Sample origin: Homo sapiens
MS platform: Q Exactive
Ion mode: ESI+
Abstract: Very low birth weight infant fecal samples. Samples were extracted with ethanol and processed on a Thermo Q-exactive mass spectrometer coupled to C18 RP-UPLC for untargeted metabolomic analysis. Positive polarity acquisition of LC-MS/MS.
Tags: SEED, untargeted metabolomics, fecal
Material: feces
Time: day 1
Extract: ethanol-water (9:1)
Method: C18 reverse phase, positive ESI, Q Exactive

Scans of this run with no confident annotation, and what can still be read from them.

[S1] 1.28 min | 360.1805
abundant: 163.0756 [C10H11O2+] 105.0336 [C7H5O+]
less abundant: 149.0600 [C9H9O2+] 85.0284 [C4H5O2+] 98.1167 69.9796 58.9634
Annotation: Tentative composition C20H26NO5+.
Structure candidates for C20H22O5 [M+NH4]+, most likely first: 0.29 Di(propylene glycol) dibenzoate, CC(COCC(C)OC(=O)c1ccccc1)OC(=O)c1ccccc1; 0.19 2-(2-benzoyloxypropoxy)propyl benzoate, CC(COC(=O)c1ccccc1)OCC(C)OC(=O)c1ccccc1; 0.06 2-(1-benzoyloxypropan-2-yloxy)propyl benzoate, CC(COC(=O)c1ccccc1)OC(C)COC(=O)c1ccccc1; 0.04 3-(3-benzoyloxypropoxy)propyl benzoate, O=C(OCCCOCCCOC(=O)c1ccccc1)c1ccccc1; 0.42 not listed

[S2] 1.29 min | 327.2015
abundant: 89.0598 [C4H9O2+] 133.0861 [C6H13O3+]
less abundant: 283.1745 [C12H27O7+ (loss of C2H4O)] 73.0288 [C3H5O2+] 177.1123 [C8H17O4+] 87.0442 [C4H7O2+]
Annotation: [M+H]+ of C14H30O8; best candidate, uncertain: heptaethylene glycol, OCCOCCOCCOCCOCCOCCOCCO. Likely class: Organooxygen compounds.
Structure candidates for C14H30O8 [M+H]+, most likely first: 0.59 heptaethylene glycol, OCCOCCOCCOCCOCCOCCOCCO; 0.41 not listed

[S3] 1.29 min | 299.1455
abundant: 299.1459 [C13H24NaO6+ (precursor)] 87.0442 [C4H7O2+] 89.0598 [C4H9O2+]
less abundant: 133.0862 [C6H13O3+] 219.1225 [C10H19O5+ (loss of C3H5NaO)] 283.1754 131.0707 [C6H11O3+] 237.1332 [C10H21O6+ (loss of C3H3Na)]
low abundance: 281.1356 [C13H22NaO5+ (loss of H2O)] 140.0680 253.1284 171.9810 177.1123 [C8H17O4+] 103.0390 [C4H7O3+]
Annotation: Tentative composition C13H24NaO6+. This scan alone may not settle the call.

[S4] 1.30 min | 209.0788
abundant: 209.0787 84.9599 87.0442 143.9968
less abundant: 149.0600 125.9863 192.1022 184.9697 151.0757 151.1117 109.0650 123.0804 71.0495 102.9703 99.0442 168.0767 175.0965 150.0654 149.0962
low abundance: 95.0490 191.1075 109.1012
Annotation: Ion formula C9H14NaO4+; adduct and structure open. Another ion of the same compound would help confirm this.

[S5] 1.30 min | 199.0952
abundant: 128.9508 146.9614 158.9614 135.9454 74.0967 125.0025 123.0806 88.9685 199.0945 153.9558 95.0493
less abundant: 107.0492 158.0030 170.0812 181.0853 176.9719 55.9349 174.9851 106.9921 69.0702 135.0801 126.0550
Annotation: Ion formula C10H15O4+; adduct and structure open. This scan alone may not settle the call. Much of the strong signal is not assigned to this ion.

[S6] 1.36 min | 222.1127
abundant: 222.1128 [C12H16NO3+ (precursor)] 73.0287 [C3H5O2+] 58.0657 [C3H8N+] 178.1228 [C11H16NO+ (loss of CO2)] 119.0492 [C8H7O+] 89.0598 90.9768 163.0394 [C9H7O3+ (loss of C3H9N)]
less abundant: 133.0859 91.0543 [C7H7+] 135.0442 [C8H7O2+ (loss of C4H9NO)] 149.0237 [C8H5O3+ (loss of C4H11N)] 163.0749 [C10H11O2+ (loss of C2H5NO)] 137.0232 [C7H5O3+ (loss of C5H11N)] 99.0441 [C5H7O2+] 165.0527 195.1223 123.0802 [C8H11O+ (loss of C4H5NO2)] 59.0734 171.1257
low abundance: 165.0912 [C10H13O2+ (loss of C2H3NO)] 177.0551 [C10H9O3+ (loss of C2H7N)]
Annotation: Tentative composition C12H16NO3+.

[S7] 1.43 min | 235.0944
abundant: 235.0947 [C11H16NaO4+ (precursor)] 155.1068 [C9H15O2+ (loss of C2HNaO2)] 199.0970 [C10H15O4+ (loss of CHNa)] 177.0547 181.0859 [C10H13O3+ (loss of CH3NaO)] 179.1068 57.0704 [C4H9+] 153.0915 [C9H13O2+ (loss of C2H3NaO2)]
less abundant: 195.0633 [C8H12NaO4+ (loss of C3H4)] 155.0701 [C8H11O3+ (loss of C3H5NaO)] 193.9296 99.0443 [C5H7O2+] 201.1132 173.1169 109.0649 [C7H9O+] 217.1074 139.0752 [C8H11O2+ (loss of C3H5NaO2)] 201.0762 101.0596 [C5H9O2+] 163.0755 [C10H11O2+ (loss of CH5NaO2)] 141.0909 [C8H13O2+ (loss of C3H3NaO2)] 111.0806 [C7H11O+]
Annotation: Ion C11H16NaO4+, likely [M+Na]+ of C11H16O4; structure open. This scan alone may not settle the call.

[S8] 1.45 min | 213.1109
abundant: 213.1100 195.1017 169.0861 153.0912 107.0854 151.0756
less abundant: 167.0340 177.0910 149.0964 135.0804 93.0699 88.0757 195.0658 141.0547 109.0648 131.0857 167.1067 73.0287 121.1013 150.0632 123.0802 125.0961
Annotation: Losses from the precursor: 2 H2O to 177.0910, CH2O2 to 167.1067. Small ions: 121.1013 C9H13+, 107.0854 C8H11+, 93.0699 C7H9+, 88.0757 C4H10NO+, 73.0287 C3H5O2+.
